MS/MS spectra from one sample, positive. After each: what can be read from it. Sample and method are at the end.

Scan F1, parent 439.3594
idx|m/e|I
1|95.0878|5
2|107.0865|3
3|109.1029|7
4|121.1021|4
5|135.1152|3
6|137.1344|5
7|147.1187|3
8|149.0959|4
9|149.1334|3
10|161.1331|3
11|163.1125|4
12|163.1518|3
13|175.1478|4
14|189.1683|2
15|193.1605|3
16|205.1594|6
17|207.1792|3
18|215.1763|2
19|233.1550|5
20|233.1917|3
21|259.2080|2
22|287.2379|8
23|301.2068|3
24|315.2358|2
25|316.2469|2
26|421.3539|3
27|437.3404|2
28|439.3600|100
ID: The ion is C30H47O2+. A better scan would help confirm this. tR 549 s.

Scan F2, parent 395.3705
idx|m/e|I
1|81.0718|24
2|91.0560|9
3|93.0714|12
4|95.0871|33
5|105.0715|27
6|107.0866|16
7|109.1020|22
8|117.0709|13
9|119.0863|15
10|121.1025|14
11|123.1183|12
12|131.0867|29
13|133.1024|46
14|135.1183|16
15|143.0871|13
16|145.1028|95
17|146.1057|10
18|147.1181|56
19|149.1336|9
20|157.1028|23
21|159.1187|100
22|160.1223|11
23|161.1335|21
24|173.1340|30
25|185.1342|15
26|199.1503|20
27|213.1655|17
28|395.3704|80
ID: Low-mass fragments fit 161.1335 C12H17+, 119.0863 C9H11+, 109.1020 C8H13+. No confident formula. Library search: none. tR 555 s.

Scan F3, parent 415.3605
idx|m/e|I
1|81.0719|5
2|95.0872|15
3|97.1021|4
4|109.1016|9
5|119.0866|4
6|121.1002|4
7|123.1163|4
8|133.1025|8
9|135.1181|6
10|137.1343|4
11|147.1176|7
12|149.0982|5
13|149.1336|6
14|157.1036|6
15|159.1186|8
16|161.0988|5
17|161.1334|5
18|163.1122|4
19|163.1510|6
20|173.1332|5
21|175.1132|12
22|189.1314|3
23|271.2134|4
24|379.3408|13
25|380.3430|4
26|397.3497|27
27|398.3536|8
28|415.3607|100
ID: Mass differences fit H2O to 397.3497, 2 H2O to 379.3408. Low-mass fragments fit 173.1332 C13H17+, 161.1334 C12H17+, 147.1176 C11H15+, 123.1163 C9H15+, 109.1016 C8H13+. No confident formula. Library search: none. tR 551 s.

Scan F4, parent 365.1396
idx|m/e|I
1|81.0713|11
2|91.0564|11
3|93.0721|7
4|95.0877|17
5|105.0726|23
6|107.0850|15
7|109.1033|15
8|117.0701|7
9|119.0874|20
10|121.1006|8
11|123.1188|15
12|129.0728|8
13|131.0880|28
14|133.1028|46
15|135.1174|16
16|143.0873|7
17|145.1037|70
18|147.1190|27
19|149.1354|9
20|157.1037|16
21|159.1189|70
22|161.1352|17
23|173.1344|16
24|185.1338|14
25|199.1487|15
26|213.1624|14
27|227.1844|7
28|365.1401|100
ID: Low-mass fragments fit 135.1174 C10H15+, 121.1006 C9H13+, 117.0701 C9H9+, 107.0850 C8H11+. No confident formula. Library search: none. tR 526 s.

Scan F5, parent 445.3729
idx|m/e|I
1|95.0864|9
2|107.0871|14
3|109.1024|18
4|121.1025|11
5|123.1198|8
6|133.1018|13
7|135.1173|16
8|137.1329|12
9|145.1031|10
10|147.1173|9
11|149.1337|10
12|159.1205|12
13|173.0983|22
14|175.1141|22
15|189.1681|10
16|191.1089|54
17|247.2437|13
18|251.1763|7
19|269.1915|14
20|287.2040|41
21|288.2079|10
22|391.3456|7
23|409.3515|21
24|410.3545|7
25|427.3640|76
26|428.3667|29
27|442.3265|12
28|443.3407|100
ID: Mass differences fit H2O to 427.3640, 2 H2O to 409.3515. Low-mass fragments fit 147.1173 C11H15+, 137.1329 C10H17+, 135.1173 C10H15+, 133.1018 C10H13+, 95.0864 C7H11+. No confident formula. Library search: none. tR 501 s.

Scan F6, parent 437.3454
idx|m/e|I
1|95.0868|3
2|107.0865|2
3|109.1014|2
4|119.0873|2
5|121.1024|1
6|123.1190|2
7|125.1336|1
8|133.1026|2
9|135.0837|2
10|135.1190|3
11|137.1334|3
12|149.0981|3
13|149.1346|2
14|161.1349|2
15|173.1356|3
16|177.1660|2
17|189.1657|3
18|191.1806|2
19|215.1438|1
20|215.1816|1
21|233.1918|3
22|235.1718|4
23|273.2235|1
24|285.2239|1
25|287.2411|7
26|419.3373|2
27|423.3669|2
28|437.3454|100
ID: Mass differences fit H2O to 419.3373. Low-mass fragments fit 137.1334 C10H17+, 109.1014 C8H13+, 107.0865 C8H11+. Tentative formulas, best first: C27H49O2S+ 0.08. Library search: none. tR 536 s.

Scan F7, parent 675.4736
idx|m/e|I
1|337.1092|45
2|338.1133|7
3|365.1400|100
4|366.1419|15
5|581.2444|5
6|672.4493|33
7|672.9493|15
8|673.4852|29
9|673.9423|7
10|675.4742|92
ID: Tentative formulas, best first: C40H68O6P+ 0.25. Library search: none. tR 503 s.

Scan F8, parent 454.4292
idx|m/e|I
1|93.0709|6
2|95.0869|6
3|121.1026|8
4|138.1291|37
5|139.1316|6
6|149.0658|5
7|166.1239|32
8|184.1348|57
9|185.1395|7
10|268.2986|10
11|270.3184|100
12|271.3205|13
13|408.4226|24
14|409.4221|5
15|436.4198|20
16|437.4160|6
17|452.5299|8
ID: Mass differences fit H2O to 436.4198. Low-mass fragments fit 93.0709 C7H9+. No confident formula. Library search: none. tR 554 s.

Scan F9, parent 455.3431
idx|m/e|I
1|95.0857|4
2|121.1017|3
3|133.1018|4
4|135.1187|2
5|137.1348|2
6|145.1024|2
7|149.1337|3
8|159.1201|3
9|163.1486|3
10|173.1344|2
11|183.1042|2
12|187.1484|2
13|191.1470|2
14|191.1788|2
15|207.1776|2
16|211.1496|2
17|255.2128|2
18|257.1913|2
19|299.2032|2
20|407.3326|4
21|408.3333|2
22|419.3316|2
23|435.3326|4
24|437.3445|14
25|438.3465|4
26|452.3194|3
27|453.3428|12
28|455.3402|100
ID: Low-mass fragments fit 163.1486 C12H19+, 133.1018 C10H13+, 121.1017 C9H13+, 95.0857 C7H11+. No confident formula. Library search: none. tR 508 s.

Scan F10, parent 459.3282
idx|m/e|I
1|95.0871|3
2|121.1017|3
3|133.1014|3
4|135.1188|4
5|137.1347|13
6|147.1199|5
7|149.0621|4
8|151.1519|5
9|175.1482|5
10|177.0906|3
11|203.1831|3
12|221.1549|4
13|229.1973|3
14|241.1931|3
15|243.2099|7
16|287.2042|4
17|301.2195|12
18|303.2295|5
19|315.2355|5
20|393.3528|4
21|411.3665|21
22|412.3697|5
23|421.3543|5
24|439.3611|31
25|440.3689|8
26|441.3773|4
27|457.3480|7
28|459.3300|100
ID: Low-mass fragments fit 133.1014 C10H13+, 121.1017 C9H13+. No confident formula. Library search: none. tR 539 s.

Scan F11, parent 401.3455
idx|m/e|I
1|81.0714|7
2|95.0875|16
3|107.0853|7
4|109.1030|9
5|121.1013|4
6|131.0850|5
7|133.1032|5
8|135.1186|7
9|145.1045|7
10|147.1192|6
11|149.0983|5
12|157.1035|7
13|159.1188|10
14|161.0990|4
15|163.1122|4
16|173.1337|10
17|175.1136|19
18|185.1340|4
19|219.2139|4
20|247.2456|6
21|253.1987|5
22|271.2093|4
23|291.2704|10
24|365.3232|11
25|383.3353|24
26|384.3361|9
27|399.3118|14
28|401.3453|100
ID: Mass differences fit H2O to 383.3353. Low-mass fragments fit 163.1122 C11H15O+, 131.0850 C10H11+, 121.1013 C9H13+, 107.0853 C8H11+. No confident formula. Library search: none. tR 537 s.

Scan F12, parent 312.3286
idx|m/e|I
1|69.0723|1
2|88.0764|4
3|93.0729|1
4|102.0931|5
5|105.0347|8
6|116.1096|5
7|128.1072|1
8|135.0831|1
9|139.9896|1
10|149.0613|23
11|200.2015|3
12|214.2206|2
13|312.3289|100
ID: Low-mass fragments fit 88.0764 C4H10NO+. No confident formula. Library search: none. tR 549 s.

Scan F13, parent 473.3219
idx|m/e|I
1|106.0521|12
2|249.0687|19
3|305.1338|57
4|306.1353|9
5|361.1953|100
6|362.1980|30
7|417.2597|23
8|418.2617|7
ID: Mass differences fit C4H8 to 417.2597. Tentative formulas, best first: C24H45N2O7+ 0.21. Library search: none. tR 559 s.

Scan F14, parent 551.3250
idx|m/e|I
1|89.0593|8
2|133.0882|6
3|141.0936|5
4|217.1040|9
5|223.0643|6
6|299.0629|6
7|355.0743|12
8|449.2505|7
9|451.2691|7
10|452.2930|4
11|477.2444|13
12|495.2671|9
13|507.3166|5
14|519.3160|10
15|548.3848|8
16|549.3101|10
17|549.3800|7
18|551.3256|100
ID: Ion formula probably C33H44FN2O4+. A better scan would help confirm this. tR 509 s.
Structure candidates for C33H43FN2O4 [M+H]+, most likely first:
Cc1nc2c(cc(C3CCC(C)(C)CC3)n2C)c(-c2cc(F)c3c(c2C)CCCO3)c1C(OC(C)(C)C)C(=O)O 0.27
something else 0.73

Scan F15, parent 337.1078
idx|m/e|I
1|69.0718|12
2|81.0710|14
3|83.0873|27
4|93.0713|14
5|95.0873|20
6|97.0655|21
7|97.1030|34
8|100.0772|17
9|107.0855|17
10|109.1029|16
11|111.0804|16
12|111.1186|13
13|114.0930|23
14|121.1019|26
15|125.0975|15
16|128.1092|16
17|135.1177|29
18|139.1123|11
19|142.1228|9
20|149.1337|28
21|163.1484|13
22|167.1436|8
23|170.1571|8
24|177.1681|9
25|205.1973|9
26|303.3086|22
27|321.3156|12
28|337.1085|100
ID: Low-mass fragments fit 139.1123 C9H15O+, 135.1177 C10H15+, 121.1019 C9H13+, 107.0855 C8H11+, 97.0655 C6H9O+. No confident formula. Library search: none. tR 553 s.

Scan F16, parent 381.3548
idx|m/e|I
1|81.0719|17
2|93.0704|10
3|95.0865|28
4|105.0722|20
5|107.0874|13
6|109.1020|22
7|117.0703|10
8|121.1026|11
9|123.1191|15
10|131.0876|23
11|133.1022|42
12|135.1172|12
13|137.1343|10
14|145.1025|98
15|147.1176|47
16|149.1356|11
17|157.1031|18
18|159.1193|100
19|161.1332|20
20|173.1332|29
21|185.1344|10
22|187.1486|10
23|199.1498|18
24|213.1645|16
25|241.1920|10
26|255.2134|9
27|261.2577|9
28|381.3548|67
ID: Low-mass fragments fit 173.1332 C13H17+, 161.1332 C12H17+, 147.1176 C11H15+, 109.1020 C8H13+, 95.0865 C7H11+. No confident formula. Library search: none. tR 539 s.

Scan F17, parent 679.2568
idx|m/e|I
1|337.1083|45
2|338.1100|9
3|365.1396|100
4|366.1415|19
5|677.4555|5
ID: Tentative formulas, best first: C33H43O15+ 0.49; C31H44NaO15+ 0.23. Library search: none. tR 515 s.

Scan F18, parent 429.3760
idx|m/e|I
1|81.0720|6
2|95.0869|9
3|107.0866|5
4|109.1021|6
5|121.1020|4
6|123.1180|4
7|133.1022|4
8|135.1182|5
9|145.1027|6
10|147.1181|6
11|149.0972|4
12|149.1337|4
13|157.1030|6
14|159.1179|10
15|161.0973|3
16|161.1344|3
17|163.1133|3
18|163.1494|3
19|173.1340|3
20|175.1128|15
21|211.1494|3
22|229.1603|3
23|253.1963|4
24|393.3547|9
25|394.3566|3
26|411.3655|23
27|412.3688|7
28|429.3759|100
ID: Mass differences fit H2O to 411.3655, 2 H2O to 393.3547. Low-mass fragments fit 133.1022 C10H13+, 121.1020 C9H13+, 109.1021 C8H13+. No confident formula. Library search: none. tR 566 s.

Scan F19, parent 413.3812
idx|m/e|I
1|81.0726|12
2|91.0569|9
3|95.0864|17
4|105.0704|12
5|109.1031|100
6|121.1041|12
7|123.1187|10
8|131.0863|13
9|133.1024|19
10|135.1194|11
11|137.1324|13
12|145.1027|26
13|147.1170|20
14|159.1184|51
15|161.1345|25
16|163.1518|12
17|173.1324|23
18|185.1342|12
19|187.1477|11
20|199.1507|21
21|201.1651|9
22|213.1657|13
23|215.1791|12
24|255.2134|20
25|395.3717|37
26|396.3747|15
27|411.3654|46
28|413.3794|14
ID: Mass differences fit H2O to 395.3717. Low-mass fragments fit 173.1324 C13H17+, 147.1170 C11H15+, 137.1324 C10H17+, 131.0863 C10H11+, 95.0864 C7H11+. No confident formula. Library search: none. tR 558 s.

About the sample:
Source: Homo sapiens
Mass spectrometer: maXis
Preparation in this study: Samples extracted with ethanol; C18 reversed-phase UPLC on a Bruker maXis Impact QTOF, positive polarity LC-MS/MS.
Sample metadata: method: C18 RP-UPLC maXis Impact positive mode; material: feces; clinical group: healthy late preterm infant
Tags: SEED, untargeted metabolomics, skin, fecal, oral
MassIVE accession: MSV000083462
